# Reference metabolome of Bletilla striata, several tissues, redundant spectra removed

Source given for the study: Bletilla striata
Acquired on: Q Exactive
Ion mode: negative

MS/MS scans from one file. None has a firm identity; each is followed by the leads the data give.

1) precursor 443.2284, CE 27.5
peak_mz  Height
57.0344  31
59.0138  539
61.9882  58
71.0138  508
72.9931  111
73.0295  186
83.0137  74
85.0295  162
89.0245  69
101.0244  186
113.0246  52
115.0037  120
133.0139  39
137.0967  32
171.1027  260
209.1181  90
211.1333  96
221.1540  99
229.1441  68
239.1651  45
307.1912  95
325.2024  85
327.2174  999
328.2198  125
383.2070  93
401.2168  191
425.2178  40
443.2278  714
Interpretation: Likely formula C22H36O9 ([M-H]-, ion C22H35O9-).
Peaks:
  m/z 59.0138 C2H3O2-
  m/z 71.0138 C3H3O2-
  m/z 72.9931 C2HO3-
  m/z 73.0295 C3H5O2-
  m/z 83.0137 C4H3O2-
  m/z 85.0295 C4H5O2-
  m/z 89.0245 C3H5O3-
  m/z 101.0244 C4H5O3-
  m/z 113.0246 C5H5O3-
  m/z 115.0037 C4H3O4-
  m/z 171.1027 C9H15O3-
  m/z 209.1181 C12H17O3-
  m/z 239.1651 C14H23O3-
  m/z 325.2024 C18H29O5-
  m/z 443.2278 precursor

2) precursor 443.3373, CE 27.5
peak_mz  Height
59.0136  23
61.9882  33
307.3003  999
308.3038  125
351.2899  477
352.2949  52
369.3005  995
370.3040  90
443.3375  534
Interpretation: Ion formula C25H47O6-; adduct and structure open.

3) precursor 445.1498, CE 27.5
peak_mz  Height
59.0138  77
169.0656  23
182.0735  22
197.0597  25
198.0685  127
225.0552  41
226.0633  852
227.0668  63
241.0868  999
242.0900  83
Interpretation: Likely formula C23H26O9 ([M-H]-, ion C23H25O9-).

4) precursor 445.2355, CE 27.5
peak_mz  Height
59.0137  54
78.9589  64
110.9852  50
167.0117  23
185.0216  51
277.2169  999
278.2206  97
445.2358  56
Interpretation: Likely formula C22H39O7P ([M-H]-, ion C22H38O7P-).

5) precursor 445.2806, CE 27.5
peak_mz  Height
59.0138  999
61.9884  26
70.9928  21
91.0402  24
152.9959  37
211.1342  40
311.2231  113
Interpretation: Best ion formula, uncertain: C23H41O8-.
Peaks:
  m/z 59.0138 C2H3O2-
  m/z 211.1342 C12H19O3-
  m/z 311.2231 C18H31O4-

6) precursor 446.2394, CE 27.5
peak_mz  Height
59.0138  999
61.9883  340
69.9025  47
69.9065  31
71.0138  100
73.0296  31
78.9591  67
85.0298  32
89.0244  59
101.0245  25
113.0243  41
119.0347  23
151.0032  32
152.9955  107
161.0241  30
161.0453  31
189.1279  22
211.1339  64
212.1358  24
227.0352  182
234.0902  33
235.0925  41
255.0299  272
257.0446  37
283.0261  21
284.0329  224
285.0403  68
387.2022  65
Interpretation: Best ion formula, uncertain: C21H36NO9-.
Peaks:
  m/z 59.0138 C2H3O2-
  m/z 71.0138 C3H3O2-
  m/z 89.0244 C3H5O3-
  m/z 113.0243 C5H5O3-
  m/z 211.1339 C12H19O3-
  m/z 227.0352 C13H7O4-

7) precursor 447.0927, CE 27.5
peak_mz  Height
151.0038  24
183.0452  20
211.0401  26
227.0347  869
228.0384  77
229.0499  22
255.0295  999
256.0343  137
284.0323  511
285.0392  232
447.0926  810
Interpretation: Likely Kaempferol-3-O-glucoside, O=c1c(OC2OC(CO)C(O)C(O)C2O)c(-c2ccc(O)cc2)oc2cc(O)cc(O)c12 or a close isomer (C21H20O11, [M-H]-).

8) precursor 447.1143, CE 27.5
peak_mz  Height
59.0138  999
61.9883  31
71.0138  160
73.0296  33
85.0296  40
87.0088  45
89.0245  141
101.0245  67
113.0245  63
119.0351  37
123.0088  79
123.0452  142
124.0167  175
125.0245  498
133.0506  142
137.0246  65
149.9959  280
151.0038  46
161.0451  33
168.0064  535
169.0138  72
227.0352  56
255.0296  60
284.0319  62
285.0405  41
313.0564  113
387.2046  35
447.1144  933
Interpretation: Likely formula C18H24O13 ([M-H]-, ion C18H23O13-).
Peaks:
  m/z 59.0138 C2H3O2-
  m/z 71.0138 C3H3O2-
  m/z 85.0296 C4H5O2-
  m/z 87.0088 C3H3O3-
  m/z 89.0245 C3H5O3-
  m/z 101.0245 C4H5O3-
  m/z 113.0245 C5H5O3-
  m/z 123.0452 C7H7O2-
  m/z 124.0167 C6H4O3-•
  m/z 125.0245 C6H5O3-
  m/z 133.0506 C5H9O4-
  m/z 137.0246 C7H5O3-
  m/z 168.0064 C7H4O5-•
  m/z 227.0352 C13H7O4-
  m/z 285.0405 C15H9O6-
  m/z 447.1144 precursor

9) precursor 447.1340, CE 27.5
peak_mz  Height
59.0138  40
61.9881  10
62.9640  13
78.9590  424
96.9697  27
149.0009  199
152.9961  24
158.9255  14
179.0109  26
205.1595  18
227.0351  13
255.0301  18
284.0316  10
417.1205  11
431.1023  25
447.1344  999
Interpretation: Best ion formula, uncertain: C19H29O8P2-.
Structure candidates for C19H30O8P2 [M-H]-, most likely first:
  CC(C)(C)c1ccc(OP2(=O)OCC3(COP(=O)(O)OC3)CO2)c(C(C)(C)C)c1 (0.47)
  something else (0.53)
Peaks:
  m/z 59.0138 C2H3O2-
  m/z 78.9590 O3P-
  m/z 96.9697 H2O4P-
  m/z 149.0009 C4H6O4P-
  m/z 152.9961 C3H6O5P-
  m/z 205.1595 C14H21O-
  m/z 447.1344 precursor

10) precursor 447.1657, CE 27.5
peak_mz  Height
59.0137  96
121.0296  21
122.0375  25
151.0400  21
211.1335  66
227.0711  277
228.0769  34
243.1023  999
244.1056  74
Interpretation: Best ion formula, uncertain: C23H27O9-.

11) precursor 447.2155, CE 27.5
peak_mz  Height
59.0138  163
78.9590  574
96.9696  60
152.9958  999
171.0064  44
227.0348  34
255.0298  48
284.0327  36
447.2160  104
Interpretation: Probably LPA 18:3;O, C21H37O8P, as [M-H]-.
Peaks:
  m/z 59.0138 C2H3O2-
  m/z 78.9590 O3P-
  m/z 96.9696 H2O4P-
  m/z 152.9958 C3H6O5P-
  m/z 171.0064 C3H8O6P-
  m/z 447.2160 precursor

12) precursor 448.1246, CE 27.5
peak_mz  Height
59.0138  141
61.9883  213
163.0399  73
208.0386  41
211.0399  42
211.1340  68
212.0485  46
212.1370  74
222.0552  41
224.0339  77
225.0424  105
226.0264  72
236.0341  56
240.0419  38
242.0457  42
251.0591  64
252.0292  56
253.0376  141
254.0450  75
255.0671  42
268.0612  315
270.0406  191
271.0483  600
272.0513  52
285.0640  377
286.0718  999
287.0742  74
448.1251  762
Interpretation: Best ion formula, uncertain: C21H22NO10-.

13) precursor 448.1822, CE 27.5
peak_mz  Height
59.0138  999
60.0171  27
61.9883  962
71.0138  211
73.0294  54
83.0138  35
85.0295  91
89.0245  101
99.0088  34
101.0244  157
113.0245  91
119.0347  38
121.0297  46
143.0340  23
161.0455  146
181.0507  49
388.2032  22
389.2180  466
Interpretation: Small ions: 113.0245 C5H5O3-, 101.0244 C4H5O3-, 89.0245 C3H5O3-, 85.0295 C4H5O2-, 73.0294 C3H5O2-, 71.0138 C3H3O2-, 59.0138 C2H3O2-.

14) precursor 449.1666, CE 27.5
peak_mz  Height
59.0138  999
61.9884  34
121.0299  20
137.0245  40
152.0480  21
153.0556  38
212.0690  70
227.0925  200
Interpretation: Tentatively COc1cc(CC(O)CO)cc(OC)c1OC1OC(CO)C(O)C(O)C1O or a related isomer (C17H26O10, [M+CH3COO]-).
Structure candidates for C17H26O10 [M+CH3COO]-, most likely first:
  COc1cc(CC(O)CO)cc(OC)c1OC1OC(CO)C(O)C(O)C1O (0.57)
  something else (0.43)
Peaks:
  m/z 59.0138 C2H3O2-
  m/z 137.0245 C7H5O3-
  m/z 227.0925 C11H15O5-

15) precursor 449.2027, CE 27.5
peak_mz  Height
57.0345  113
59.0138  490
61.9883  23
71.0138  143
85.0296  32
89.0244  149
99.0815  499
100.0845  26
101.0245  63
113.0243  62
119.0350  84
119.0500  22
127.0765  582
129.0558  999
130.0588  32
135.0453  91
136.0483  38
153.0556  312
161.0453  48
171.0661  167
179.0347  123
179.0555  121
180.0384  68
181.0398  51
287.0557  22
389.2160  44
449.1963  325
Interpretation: Best ion formula, uncertain: C20H33O11-.
Structure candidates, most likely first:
  Lauroside B, CC(C=CC1(O)C(CO)CC(=O)CC1(C)C)OC1OC(CO)C(O)C(O)C1O as [M+HCOO]- (0.19)
  Pisumionoside, CC(=O)C=CC1(O)C(C)(C)CC(OC2OC(CO)C(O)C(O)C2O)CC1(C)O as [M+HCOO]- (0.13)
  Breyniaionoside A, CC1CC(=O)CC(C)(C)C1(O)C=CC(CO)OC1OC(CO)C(O)C(O)C1O as [M+HCOO]- (0.05)
  CC(CC=CCC(C)C(CC(=O)O)OC1OC(CO)C(O)C(O)C1O)C(O)CC(=O)O as [M-H]- (0.05)
  CC(O)C=C=C1C(C)(C)CC(O)C(OC2OC(CO)C(O)C(O)C2O)C1(C)O as [M+HCOO]- (0.04)
  something else (0.54)
Peaks:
  m/z 57.0345 C3H5O-
  m/z 59.0138 C2H3O2-
  m/z 71.0138 C3H3O2-
  m/z 89.0244 C3H5O3-
  m/z 99.0815 C6H11O-
  m/z 101.0245 C4H5O3-
  m/z 113.0243 C5H5O3-
  m/z 119.0350 C4H7O4-
  m/z 127.0765 C7H11O2-
  m/z 129.0558 C6H9O3-
  m/z 135.0453 C8H7O2-
  m/z 153.0556 C8H9O3-
  m/z 161.0453 C6H9O5-
  m/z 171.0661 C8H11O4-
  m/z 179.0347 C9H7O4-

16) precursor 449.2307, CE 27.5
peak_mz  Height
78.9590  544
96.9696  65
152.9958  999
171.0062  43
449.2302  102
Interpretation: A weak lead: LPA 18:2;O, C21H39O8P, [M-H]-.
Peaks:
  m/z 78.9590 O3P-
  m/z 96.9696 H2O4P-
  m/z 152.9958 C3H6O5P-
  m/z 171.0062 C3H8O6P-
  m/z 449.2302 precursor

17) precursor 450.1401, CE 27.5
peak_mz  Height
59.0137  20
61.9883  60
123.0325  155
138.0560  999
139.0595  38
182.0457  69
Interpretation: Best ion formula, uncertain: C21H24NO10-.
Peaks:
  m/z 123.0325 C6H5NO2-•
  m/z 138.0560 C7H8NO2-
  m/z 182.0457 C8H8NO4-

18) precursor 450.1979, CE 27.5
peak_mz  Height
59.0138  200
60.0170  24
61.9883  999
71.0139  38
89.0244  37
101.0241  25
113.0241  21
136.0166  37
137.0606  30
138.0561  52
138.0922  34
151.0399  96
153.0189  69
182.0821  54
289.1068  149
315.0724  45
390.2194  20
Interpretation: Small ions: 138.0561 C7H8NO2-, 59.0138 C2H3O2-.

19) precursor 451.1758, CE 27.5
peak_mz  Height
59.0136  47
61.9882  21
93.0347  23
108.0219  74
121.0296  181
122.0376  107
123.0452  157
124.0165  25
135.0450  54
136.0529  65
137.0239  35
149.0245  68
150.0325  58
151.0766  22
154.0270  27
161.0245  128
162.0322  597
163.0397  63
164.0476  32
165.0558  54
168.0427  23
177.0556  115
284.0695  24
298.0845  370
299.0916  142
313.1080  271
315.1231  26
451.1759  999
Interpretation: Best ion formula, uncertain: C26H27O7-.
Peaks:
  m/z 59.0136 C2H3O2-
  m/z 108.0219 C6H4O2-•
  m/z 121.0296 C7H5O2-
  m/z 122.0376 C7H6O2-•
  m/z 123.0452 C7H7O2-
  m/z 135.0450 C8H7O2-
  m/z 136.0529 C8H8O2-•
  m/z 137.0239 C7H5O3-
  m/z 149.0245 C8H5O3-
  m/z 161.0245 C9H5O3-
  m/z 162.0322 C9H6O3-•
  m/z 163.0397 C9H7O3-
  m/z 165.0558 C9H9O3-
  m/z 177.0556 C10H9O3-
  m/z 451.1759 precursor
